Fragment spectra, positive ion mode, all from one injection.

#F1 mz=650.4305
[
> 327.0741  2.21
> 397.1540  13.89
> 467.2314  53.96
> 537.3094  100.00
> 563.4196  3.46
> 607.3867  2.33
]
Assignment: Ranked ion formulas (unconfirmed): C40H61NO4P+, score 0.26. RT = 13.1 min

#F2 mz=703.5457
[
> 71.0848  4.77 = C5H11+
> 95.0848  6.10 = C7H11+
> 109.1002  4.80 = C8H13+
> 113.0585  4.71 = C6H9O2+
> 123.1156  4.34 = C9H15+
> 153.0513  58.01 = C6H10NaO3+
> 239.2352  11.22 = C16H31O+
> 419.2755  4.54 = C23H40NaO5+
> 425.3236  40.45 = C25H45O5+
> 426.3266  9.99
> 447.3053  100.00 = C25H44NaO5+
> 448.3085  23.55
> 475.3379  4.94 = C27H48NaO5+
> 551.4997  50.24 = C35H67O4+
> 552.5031  17.03
> 573.4820  24.34 = C35H66NaO4+
> 574.4860  8.31
> 703.5443  70.56 = C41H76NaO7+ (precursor)
]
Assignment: Tentative composition C41H76NaO7+. RT = 13.7 min

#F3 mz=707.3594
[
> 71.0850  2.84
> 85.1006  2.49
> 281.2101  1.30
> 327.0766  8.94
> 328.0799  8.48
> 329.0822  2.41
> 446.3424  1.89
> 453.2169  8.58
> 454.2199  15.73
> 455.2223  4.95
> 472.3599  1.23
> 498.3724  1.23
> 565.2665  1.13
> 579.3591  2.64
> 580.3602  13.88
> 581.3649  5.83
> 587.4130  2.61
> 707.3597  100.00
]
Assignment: Low-mass fragments fit 85.1006 C6H13+, 71.0850 C5H11+. RT = 11.4 min

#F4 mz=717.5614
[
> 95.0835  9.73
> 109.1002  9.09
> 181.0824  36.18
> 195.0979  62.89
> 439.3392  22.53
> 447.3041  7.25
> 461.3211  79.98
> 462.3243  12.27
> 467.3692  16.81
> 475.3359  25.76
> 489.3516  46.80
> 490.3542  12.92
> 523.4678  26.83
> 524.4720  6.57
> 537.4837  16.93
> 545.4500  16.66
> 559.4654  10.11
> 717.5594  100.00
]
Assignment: Low-mass fragments fit 109.1002 C8H13+. RT = 13.6 min

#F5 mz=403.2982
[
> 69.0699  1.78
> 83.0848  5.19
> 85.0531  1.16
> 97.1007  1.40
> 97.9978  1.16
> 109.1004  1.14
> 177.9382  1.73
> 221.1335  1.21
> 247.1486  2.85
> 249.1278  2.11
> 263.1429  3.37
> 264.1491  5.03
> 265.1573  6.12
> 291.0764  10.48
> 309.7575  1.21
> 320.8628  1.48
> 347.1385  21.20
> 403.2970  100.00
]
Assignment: Low-mass fragments fit 109.1004 C8H13+, 97.1007 C7H13+, 83.0848 C6H11+, 69.0699 C5H9+. RT = 12.0 min

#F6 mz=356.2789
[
> 58.0652  10.30 = C3H8N+
> 84.0068  2.60 = C3H2NO2+
> 86.0296  2.38
> 89.0861  2.26
> 91.0570  2.56
> 123.1160  11.04 = C9H15+
> 140.1432  8.70 = C9H18N+
> 173.9050  2.76
> 199.2078  2.28
> 202.2531  2.27
> 214.9746  2.45
> 217.1435  2.70
> 286.0102  5.27
> 295.8933  2.53
> 303.1791  2.33
> 345.0150  2.27
> 356.2775  100.00 = C20H38NO4+ (precursor)
]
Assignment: Tentative composition C20H38NO4+. Estimated probability 0.53. RT = 15.6 min.
Possible structures for C20H37NO4 [M+H]+ (probability): COC(=O)CCCCCCCCC(=O)OC1CC(C)(C)NC(C)(C)C1 (in silico) 14%; something else 86%

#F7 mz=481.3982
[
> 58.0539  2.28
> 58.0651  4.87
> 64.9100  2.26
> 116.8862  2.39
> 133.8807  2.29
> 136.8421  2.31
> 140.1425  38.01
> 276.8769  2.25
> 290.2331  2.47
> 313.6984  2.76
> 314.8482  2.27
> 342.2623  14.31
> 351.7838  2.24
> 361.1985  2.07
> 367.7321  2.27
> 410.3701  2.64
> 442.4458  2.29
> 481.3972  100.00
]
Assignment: Ranked ion formulas (unconfirmed): C28H53N2O4+, score 0.41. Low-mass fragments fit 140.1425 C9H18N+, 58.0651 C3H8N+. RT = 15.0 min

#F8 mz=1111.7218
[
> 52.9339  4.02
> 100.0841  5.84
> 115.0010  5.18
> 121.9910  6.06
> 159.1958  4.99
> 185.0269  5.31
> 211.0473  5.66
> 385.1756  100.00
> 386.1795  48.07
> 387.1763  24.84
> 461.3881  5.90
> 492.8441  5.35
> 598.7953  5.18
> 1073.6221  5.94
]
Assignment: Tentative composition C66H106NaO8P2+. Another ion of the same compound would help confirm this. RT = 12.2 min

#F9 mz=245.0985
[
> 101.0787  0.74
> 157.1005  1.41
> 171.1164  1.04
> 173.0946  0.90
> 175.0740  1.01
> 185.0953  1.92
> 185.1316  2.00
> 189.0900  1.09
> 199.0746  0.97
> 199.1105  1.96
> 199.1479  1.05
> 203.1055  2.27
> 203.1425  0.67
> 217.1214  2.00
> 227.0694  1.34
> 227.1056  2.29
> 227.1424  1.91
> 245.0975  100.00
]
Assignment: Low-mass fragments fit 173.0946 C12H13O+, 157.1005 C12H13+. RT = 14.7 min

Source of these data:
Source given for the study: environmental samples
Instrument: LTQ Orbitrap Elite
Study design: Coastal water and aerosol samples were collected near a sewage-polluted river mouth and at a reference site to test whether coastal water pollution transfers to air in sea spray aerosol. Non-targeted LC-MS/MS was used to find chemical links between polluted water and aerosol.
Material: seawater or river water, PPL solid-phase extract
Data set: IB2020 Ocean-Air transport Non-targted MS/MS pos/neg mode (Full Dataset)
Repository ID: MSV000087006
